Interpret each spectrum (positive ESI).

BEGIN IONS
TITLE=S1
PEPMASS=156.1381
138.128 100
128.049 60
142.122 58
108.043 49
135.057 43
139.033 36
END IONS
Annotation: Neutral losses: H2O to 138.128. Tentative composition C9H18NO+. RT 81 s. Energy setting: 15.

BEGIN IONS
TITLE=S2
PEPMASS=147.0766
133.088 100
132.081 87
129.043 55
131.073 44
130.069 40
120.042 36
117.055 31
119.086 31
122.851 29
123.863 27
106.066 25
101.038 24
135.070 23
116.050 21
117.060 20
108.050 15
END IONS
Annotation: Tentative composition C5H11N2O3+. This ion alone may not settle the call. Much of the strong signal is not assigned to this ion. RT 141 s. Energy setting: 15.

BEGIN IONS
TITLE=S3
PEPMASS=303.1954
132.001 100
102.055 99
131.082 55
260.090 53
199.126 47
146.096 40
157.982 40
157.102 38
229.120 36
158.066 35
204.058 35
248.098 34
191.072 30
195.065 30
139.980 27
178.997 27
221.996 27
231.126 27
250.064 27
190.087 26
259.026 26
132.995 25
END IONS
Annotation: Tentative composition C19H27O3+. This ion alone may not settle the call. Much of the strong signal is not assigned to this ion. RT 175 s. Energy setting: 15.

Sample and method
Mass spectrometer: Waters SYNAPT G2-S
